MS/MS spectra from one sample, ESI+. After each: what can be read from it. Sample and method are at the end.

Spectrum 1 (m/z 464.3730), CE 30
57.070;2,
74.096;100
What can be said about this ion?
Best ion formula, uncertain: C28H50NO4+. (p = 0.78). Retention time: 25.0 min.
Assigned peaks: m/z 74.096 C4H12N+

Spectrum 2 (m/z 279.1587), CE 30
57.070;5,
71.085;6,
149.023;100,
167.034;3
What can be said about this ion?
[M+H]+ of C16H22O4; best candidate, uncertain: MEHP, CCCCC(CC)COC(=O)c1ccccc1C(=O)O. Class: Benzene and substituted derivatives. (p = 0.66). Retention time: 25.0 min.
Assigned peaks: m/z 57.070 C4H9+; m/z 71.085 C5H11+; m/z 149.023 C8H5O3+ (C8H18O lost)
Candidates for C16H22O4 [M+H]+, with the chance of each: MEHP, CCCCC(CC)COC(=O)c1ccccc1C(=O)O, p=66%; Octyl hydrogen phthalate, CCCCCCCCOC(=O)c1ccccc1C(=O)O, p=4%; not listed, p=30%

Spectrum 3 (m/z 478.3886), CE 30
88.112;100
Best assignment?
Best ion formula, uncertain: C29H52NO4+. Class: Steroids and steroid derivatives. This scan alone may not settle the call. (p = 0.89). Retention time: 25.1 min.
Assigned peaks: m/z 88.112 C5H14N+

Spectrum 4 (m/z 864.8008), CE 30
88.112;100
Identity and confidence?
Best ion formula, uncertain: C54H106NO6+. (p = 0.89). Retention time: 24.9 min.
Assigned peaks: m/z 88.112 C5H14N+

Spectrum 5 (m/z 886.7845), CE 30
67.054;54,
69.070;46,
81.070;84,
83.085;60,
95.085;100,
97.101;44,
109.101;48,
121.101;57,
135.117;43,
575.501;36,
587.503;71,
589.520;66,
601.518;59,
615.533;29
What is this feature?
Best ion formula, uncertain: C56H104NO6+. Retention time: 25.2 min.
Assigned peaks: m/z 67.054 C5H7+; m/z 69.070 C5H9+; m/z 81.070 C6H9+; m/z 83.085 C6H11+; m/z 95.085 C7H11+; m/z 97.101 C7H13+; m/z 109.101 C8H13+; m/z 121.101 C9H13+; m/z 135.117 C10H15+; m/z 575.501 C37H67O4+; m/z 587.503 C38H67O4+; m/z 601.518 C39H69O4+; m/z 615.533 C40H71O4+

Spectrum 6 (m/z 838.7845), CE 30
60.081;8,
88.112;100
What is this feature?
Best ion formula, uncertain: C52H104NO6+. (p = 0.69). Retention time: 24.9 min.

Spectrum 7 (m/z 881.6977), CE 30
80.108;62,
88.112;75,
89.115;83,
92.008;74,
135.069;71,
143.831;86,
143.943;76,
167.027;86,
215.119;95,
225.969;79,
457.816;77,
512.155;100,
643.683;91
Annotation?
The ion is C54H98KO6+. This ion alone may not settle the call. Much of the strong signal is not assigned to this ion. Retention time: 25.0 min.

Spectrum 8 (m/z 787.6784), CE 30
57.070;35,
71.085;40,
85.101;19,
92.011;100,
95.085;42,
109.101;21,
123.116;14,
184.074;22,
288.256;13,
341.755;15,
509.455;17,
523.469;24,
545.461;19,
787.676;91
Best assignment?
Best ion formula, uncertain: C48H92NaO6+. Retention time: 25.2 min.
Assigned peaks: m/z 57.070 C4H9+; m/z 71.085 C5H11+; m/z 85.101 C6H13+; m/z 95.085 C7H11+; m/z 109.101 C8H13+; m/z 123.116 C9H15+; m/z 509.455 C32H61O4+; m/z 523.469 C31H64NaO4+; m/z 787.676 C48H92NaO6+ (precursor)

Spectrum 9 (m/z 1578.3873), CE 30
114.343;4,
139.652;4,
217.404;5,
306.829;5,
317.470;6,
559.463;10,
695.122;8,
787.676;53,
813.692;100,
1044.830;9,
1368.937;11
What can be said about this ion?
Best ion formula, uncertain: C100H185O12+. This ion alone may not settle the call. Much of the strong signal is not assigned to this ion. Retention time: 25.2 min.

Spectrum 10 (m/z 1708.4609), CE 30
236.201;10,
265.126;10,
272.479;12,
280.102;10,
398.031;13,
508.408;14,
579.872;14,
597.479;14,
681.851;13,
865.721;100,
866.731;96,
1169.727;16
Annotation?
The ion is C108H196NaO12+. This ion alone may not settle the call. Much of the strong signal is not assigned to this ion. Retention time: 25.1 min.

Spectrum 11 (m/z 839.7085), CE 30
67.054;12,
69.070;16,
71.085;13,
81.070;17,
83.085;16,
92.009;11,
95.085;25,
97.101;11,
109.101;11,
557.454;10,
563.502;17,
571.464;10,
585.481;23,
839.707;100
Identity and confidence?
Best ion formula, uncertain: C52H96NaO6+. Retention time: 25.1 min.
Assigned peaks: m/z 67.054 C5H7+; m/z 69.070 C5H9+; m/z 71.085 C5H11+; m/z 81.070 C6H9+; m/z 83.085 C6H11+; m/z 95.085 C7H11+; m/z 97.101 C7H13+; m/z 109.101 C8H13+; m/z 563.502 C36H67O4+; m/z 839.707 C52H96NaO6+ (precursor)

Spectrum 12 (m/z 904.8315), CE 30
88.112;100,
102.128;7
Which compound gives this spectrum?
Best ion formula, uncertain: C57H110NO6+. Class: Glycerolipids. (p = 0.83). Retention time: 25.1 min.

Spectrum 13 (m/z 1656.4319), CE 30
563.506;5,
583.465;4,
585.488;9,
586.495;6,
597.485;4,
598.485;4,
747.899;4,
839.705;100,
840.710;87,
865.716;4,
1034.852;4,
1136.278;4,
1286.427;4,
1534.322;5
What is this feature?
Best ion formula, uncertain: C104H192NaO12+. This ion alone may not settle the call. Much of the strong signal is not assigned to this ion. Retention time: 25.1 min.

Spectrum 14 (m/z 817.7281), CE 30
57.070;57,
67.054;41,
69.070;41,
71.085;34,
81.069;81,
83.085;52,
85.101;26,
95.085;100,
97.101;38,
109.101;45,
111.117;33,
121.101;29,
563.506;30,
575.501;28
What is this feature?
Best ion formula, uncertain: C52H97O6+. Retention time: 25.1 min.
Assigned peaks: m/z 57.070 C4H9+; m/z 67.054 C5H7+; m/z 69.070 C5H9+; m/z 71.085 C5H11+; m/z 81.069 C6H9+; m/z 83.085 C6H11+; m/z 85.101 C6H13+; m/z 95.085 C7H11+; m/z 97.101 C7H13+; m/z 109.101 C8H13+; m/z 111.117 C8H15+; m/z 121.101 C9H13+; m/z 575.501 C37H67O4+

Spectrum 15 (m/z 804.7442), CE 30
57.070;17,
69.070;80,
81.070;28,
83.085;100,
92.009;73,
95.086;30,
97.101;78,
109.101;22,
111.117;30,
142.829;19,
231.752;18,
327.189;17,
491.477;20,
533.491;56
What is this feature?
Best ion formula, uncertain: C51H98NO5+. Retention time: 25.1 min.
Assigned peaks: m/z 57.070 C4H9+; m/z 69.070 C5H9+; m/z 81.070 C6H9+; m/z 83.085 C6H11+; m/z 95.086 C7H11+; m/z 97.101 C7H13+; m/z 109.101 C8H13+; m/z 111.117 C8H15+; m/z 533.491 C35H65O3+

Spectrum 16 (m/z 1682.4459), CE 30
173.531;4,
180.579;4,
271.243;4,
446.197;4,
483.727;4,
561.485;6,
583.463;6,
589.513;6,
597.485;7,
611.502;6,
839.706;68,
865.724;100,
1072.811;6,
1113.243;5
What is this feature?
Best ion formula, uncertain: C108H193O12+. This ion alone may not settle the call. Much of the strong signal is not assigned to this ion. Retention time: 25.1 min.

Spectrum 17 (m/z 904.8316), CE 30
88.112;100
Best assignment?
Best ion formula, uncertain: C57H110NO6+. This scan alone may not settle the call. (p = 0.82). Retention time: 25.2 min.

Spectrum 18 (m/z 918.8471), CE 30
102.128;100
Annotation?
Best ion formula, uncertain: C58H112NO6+. Class: Glycerolipids. (p = 0.88). Retention time: 25.1 min.

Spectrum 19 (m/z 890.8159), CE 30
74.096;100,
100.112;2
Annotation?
Best ion formula, uncertain: C56H108NO6+. Class: Glycerolipids. (p = 0.84). Retention time: 25.2 min.

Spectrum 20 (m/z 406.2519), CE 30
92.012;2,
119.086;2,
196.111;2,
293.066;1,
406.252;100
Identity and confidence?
Likely diAMS, CC(C)(c1ccccc1)c1ccc(Nc2ccc(C(C)(C)c3ccccc3)cc2)cc1 or a close isomer (C30H31N, [M+H]+). Class: Benzene and substituted derivatives. (p = 0.86). Retention time: 25.0 min.
Assigned peaks: m/z 119.086 C9H11+; m/z 196.111 C14H14N+; m/z 406.252 C30H32N+ (precursor)
Candidates for C30H31N [M+H]+, with the chance of each: diAMS, CC(C)(c1ccccc1)c1ccc(Nc2ccc(C(C)(C)c3ccccc3)cc2)cc1, p=49%; not listed, p=51%

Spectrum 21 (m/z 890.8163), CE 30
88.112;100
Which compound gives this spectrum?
Best ion formula, uncertain: C56H108NO6+. (p = 0.83). Retention time: 24.9 min.

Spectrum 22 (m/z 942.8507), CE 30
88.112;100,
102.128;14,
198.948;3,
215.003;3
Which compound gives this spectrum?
Best ion formula, uncertain: C60H112NO6+. This scan alone may not settle the call. (p = 0.72). Retention time: 24.9 min.

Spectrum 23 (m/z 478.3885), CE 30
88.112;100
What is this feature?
Best ion formula, uncertain: C29H52NO4+. Class: Steroids and steroid derivatives. This scan alone may not settle the call. (p = 0.89). Retention time: 25.2 min.
Assigned peaks: m/z 88.112 C5H14N+

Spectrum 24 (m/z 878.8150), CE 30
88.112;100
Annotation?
Best ion formula, uncertain: C55H108NO6+. This scan alone may not settle the call. (p = 0.82). Retention time: 25.1 min.

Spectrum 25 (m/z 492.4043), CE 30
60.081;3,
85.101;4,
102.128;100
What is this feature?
Best ion formula, uncertain: C30H54NO4+. (p = 0.81). Retention time: 25.0 min.

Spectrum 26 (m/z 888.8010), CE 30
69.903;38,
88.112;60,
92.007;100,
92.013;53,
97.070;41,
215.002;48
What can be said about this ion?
Best ion formula, uncertain: C56H106NO6+. Much of the strong signal is not assigned to this ion. Retention time: 25.0 min.

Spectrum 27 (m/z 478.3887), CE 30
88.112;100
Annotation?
Best ion formula, uncertain: C29H52NO4+. Class: Steroids and steroid derivatives. This scan alone may not settle the call. (p = 0.89). Retention time: 24.9 min.
Assigned peaks: m/z 88.112 C5H14N+

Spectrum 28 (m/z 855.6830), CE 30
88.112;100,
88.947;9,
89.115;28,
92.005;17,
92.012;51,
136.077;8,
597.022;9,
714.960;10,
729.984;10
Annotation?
The ion is C52H96KO6+. This ion alone may not settle the call. Much of the strong signal is not assigned to this ion. Retention time: 25.2 min.

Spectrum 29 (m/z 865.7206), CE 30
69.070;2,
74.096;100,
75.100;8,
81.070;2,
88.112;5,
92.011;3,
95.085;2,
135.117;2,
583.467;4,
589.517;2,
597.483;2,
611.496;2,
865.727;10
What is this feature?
Best ion formula, uncertain: C54H98NaO6+. Much of the strong signal is not assigned to this ion. The spectrum may be mixed. Retention time: 25.1 min.

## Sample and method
Organism or sample type: Mus musculus
Mass spectrometer: Thermo Q Exactive Orbitrap
Preparation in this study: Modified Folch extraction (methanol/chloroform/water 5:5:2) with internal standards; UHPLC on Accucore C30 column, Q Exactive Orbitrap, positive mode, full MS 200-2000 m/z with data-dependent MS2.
Sample: dose: 100 uM; treatment: odd-chain fatty acid mix (FA 15:0, FA 17:0); material: differentiated adipocytes (cultured cells); genotype: wild type; time: 96 h; strain: 3T3-L1
Project: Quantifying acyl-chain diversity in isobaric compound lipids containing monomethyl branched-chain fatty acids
